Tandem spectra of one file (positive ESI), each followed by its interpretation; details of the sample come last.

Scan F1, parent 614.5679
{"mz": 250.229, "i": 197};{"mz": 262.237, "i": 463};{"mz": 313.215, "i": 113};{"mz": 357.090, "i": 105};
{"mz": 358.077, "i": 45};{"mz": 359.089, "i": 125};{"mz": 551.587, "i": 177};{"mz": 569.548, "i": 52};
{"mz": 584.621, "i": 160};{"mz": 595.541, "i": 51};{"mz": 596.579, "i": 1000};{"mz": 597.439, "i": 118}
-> Tentative composition C37H76NO5+. Much of the strong signal is not assigned to this ion. Elutes at 3502 s.

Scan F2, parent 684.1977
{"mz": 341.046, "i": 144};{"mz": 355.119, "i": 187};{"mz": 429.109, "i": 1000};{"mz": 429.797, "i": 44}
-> Likely siloxane background ion. This scan alone may not settle the call. Estimated probability 0.93. Elutes at 3510 s.

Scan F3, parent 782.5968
{"mz": 146.981, "i": 167};{"mz": 184.072, "i": 1000} C5H15NO4P+;{"mz": 389.303, "i": 67} C25H41O3+;{"mz": 390.306, "i": 130};
{"mz": 391.310, "i": 74};{"mz": 577.515, "i": 70} C37H69O4+;{"mz": 598.549, "i": 89};{"mz": 599.495, "i": 158};
{"mz": 599.546, "i": 119};{"mz": 722.541, "i": 74};{"mz": 723.463, "i": 65};{"mz": 723.567, "i": 81} C43H80O6P+ loss of C2H5NO
-> Tentative composition C45H85NO7P+. This scan alone may not settle the call. Estimated probability 0.57. Elutes at 3512 s.

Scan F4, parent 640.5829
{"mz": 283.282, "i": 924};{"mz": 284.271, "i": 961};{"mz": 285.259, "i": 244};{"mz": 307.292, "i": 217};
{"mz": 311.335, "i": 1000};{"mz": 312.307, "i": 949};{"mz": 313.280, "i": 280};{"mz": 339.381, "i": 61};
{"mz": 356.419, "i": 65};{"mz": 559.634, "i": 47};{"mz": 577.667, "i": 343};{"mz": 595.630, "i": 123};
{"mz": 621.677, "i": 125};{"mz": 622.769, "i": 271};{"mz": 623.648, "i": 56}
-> Tentative composition C39H78NO5+. Much of the strong signal is not assigned to this ion. Elutes at 3518 s.

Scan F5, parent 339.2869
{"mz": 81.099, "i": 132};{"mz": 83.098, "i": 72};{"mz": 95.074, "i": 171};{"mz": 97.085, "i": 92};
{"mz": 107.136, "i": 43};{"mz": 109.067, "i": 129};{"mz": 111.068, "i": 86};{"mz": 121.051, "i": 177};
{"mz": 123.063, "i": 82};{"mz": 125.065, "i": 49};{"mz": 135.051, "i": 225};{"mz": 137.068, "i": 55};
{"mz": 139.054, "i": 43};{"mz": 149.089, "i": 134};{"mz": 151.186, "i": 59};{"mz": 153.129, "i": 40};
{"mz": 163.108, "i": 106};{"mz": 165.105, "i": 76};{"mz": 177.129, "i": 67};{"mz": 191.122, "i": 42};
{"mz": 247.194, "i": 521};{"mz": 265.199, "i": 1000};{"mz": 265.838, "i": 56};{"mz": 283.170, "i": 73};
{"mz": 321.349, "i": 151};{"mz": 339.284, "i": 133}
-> Composition C21H39O3+; not identified further. This scan alone may not settle the call. Much of the strong signal is not assigned to this ion. Elutes at 3521 s.

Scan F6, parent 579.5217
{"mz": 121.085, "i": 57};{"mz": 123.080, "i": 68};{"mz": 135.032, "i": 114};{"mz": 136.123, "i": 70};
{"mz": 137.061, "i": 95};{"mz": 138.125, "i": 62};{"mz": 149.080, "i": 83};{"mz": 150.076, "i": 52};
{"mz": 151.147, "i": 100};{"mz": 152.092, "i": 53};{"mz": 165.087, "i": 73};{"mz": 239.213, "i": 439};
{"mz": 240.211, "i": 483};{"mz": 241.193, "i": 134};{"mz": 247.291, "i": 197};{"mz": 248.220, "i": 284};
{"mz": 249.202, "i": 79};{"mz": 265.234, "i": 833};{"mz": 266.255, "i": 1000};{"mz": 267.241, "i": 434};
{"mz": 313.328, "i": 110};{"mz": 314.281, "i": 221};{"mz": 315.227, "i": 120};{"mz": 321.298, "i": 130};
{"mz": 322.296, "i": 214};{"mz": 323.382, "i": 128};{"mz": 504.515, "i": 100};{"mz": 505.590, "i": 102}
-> Small ions: 152.092 C6H10N5+, 151.147 C11H19+, 149.080 C6H13O4+, 123.080 C8H11O+. No confident formula. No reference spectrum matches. Elutes at 3524 s.

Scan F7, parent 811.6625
{"mz": 184.044, "i": 1000};{"mz": 627.674, "i": 126};{"mz": 628.681, "i": 91};{"mz": 751.640, "i": 764};
{"mz": 752.628, "i": 601} C45H87NO5P+ loss of C2H5NO;{"mz": 793.754, "i": 298}
-> Likely the lipid SM 42:3;O2 (C47H91N2O6P, [M+H]+). This scan alone may not settle the call. Estimated probability 0.78. Elutes at 3529 s.

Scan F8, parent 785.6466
{"mz": 184.064, "i": 743};{"mz": 601.587, "i": 100} C41H77O2+ loss of C4H13N2O4P;{"mz": 602.605, "i": 142};{"mz": 725.626, "i": 800} C43H86N2O4P+ loss of C2H4O2;
{"mz": 726.619, "i": 1000};{"mz": 767.716, "i": 157}
-> Tentative composition C45H90N2O6P+. This scan alone may not settle the call. Estimated probability 0.71. Elutes at 3530 s.

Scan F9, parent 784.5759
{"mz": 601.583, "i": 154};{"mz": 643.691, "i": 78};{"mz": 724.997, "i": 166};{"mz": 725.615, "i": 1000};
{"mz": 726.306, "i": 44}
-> Tentative composition C44H83NO8P+. Elutes at 3531 s.

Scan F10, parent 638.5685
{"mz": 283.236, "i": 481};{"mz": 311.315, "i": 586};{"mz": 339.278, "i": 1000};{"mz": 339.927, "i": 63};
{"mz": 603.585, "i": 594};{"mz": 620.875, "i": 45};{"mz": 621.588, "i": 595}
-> Composition C39H76NO5+; not identified further. This scan alone may not settle the call. Much of the strong signal is not assigned to this ion. Elutes at 3534 s.

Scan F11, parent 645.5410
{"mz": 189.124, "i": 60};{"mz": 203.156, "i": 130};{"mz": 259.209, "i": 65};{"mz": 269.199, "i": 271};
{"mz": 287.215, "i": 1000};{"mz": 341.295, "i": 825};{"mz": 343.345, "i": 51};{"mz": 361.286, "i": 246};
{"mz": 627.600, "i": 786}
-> Tentative composition C41H73O5+. This scan alone may not settle the call. Much of the strong signal is not assigned to this ion. Elutes at 3540 s.

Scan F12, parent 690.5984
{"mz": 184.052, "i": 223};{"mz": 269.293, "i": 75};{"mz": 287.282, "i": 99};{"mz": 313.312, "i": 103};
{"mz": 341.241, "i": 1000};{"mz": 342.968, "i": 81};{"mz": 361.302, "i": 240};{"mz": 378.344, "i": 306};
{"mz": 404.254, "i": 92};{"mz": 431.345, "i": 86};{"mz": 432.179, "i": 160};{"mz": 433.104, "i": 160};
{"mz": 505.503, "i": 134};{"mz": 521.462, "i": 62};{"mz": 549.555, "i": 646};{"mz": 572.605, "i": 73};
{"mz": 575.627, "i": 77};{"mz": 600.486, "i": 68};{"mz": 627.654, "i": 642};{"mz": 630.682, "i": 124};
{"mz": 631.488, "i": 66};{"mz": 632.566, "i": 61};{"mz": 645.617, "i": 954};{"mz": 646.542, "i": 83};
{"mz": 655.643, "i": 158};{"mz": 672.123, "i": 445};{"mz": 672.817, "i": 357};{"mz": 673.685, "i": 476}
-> Composition C43H80NO5+; not identified further. This scan alone may not settle the call. Much of the strong signal is not assigned to this ion. Elutes at 3542 s.

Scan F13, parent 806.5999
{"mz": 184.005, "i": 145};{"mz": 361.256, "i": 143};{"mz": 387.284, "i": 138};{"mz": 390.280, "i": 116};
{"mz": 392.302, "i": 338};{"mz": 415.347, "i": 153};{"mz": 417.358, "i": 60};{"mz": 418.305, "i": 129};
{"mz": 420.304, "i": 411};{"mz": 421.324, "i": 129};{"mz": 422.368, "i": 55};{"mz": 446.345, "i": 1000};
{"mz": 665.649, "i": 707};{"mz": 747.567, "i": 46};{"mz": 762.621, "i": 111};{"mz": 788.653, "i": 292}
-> Tentative composition C47H85NO7P+. Elutes at 3561 s.

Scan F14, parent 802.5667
{"mz": 91.054, "i": 50} C7H7+;{"mz": 93.069, "i": 85} C7H9+;{"mz": 95.085, "i": 103} C7H11+;{"mz": 97.064, "i": 66} C6H9O+;
{"mz": 97.101, "i": 41} C7H13+;{"mz": 107.085, "i": 55} C8H11+;{"mz": 109.101, "i": 62} C8H13+;{"mz": 119.085, "i": 49} C9H11+;
{"mz": 120.966, "i": 652};{"mz": 121.101, "i": 93} C9H13+;{"mz": 124.999, "i": 67};{"mz": 135.116, "i": 56} C10H15+;
{"mz": 145.997, "i": 93} C2H6NNaO3P+;{"mz": 164.007, "i": 426} C2H8NNaO4P+;{"mz": 176.991, "i": 99} C3H7NaO5P+;{"mz": 184.072, "i": 1000};
{"mz": 185.076, "i": 164};{"mz": 186.077, "i": 86};{"mz": 307.298, "i": 96} C21H39O+;{"mz": 335.329, "i": 126} C23H43O+;
{"mz": 463.219, "i": 106} C23H37NaO6P+;{"mz": 491.250, "i": 79} C25H41NaO6P+;{"mz": 661.550, "i": 115};{"mz": 679.560, "i": 45};
{"mz": 759.526, "i": 44} C43H77NaO7P+ loss of C2H5N
-> Tentative composition C45H82NNaO7P+. Class: Glycerophospholipids. Estimated probability 0.88. Elutes at 3571 s.

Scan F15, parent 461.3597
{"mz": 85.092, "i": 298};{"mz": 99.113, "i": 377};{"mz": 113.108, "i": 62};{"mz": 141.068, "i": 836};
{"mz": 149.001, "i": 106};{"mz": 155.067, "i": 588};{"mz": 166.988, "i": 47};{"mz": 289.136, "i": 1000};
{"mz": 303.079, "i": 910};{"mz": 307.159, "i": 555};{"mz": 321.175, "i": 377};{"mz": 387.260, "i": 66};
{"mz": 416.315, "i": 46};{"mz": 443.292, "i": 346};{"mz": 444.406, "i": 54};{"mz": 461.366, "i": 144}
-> Composition C29H49O4+; not identified further. This scan alone may not settle the call. Much of the strong signal is not assigned to this ion. Elutes at 3578 s.

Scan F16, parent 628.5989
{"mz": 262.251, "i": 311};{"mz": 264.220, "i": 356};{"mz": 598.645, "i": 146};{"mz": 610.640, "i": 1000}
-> Composition C42H78NO2+; not identified further. This scan alone may not settle the call. Much of the strong signal is not assigned to this ion. Elutes at 3589 s.

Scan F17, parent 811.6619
{"mz": 184.024, "i": 804};{"mz": 627.614, "i": 129} C42H79N2O+ loss of C5H13O5P;{"mz": 628.598, "i": 127} C42H78NO2+ loss of C5H14NO4P;{"mz": 751.598, "i": 1000} C45H84O6P+ loss of C2H8N2;
{"mz": 752.569, "i": 787};{"mz": 793.714, "i": 170}
-> Likely the lipid SM 42:3;O2 (C47H91N2O6P, [M+H]+). This ion alone may not settle the call. Estimated probability 0.75. Elutes at 3591 s.

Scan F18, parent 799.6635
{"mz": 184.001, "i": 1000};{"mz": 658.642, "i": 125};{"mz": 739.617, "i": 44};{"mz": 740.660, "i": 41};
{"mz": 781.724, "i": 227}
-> Tentative composition C46H92N2O6P+. This scan alone may not settle the call. Elutes at 3614 s.

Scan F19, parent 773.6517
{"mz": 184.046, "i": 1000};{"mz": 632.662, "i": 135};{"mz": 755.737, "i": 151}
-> Tentative composition C44H90N2O6P+. This scan alone may not settle the call. Much of the strong signal is not assigned to this ion. Elutes at 3637 s.

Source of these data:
Organism: Mus musculus
Instrument: LTQ Orbitrap Velos Pro
Study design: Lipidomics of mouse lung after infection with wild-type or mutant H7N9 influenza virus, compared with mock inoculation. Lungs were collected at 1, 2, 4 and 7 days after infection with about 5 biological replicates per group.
This injection: material: lung; method: lipidomics LC-MS/MS positive mode, LTQ Orbitrap Velos Pro; time: 4 days
Project: Mouse lung lipidomics response to a wild type infectious clone of H7N9 Influenza virus and mutants
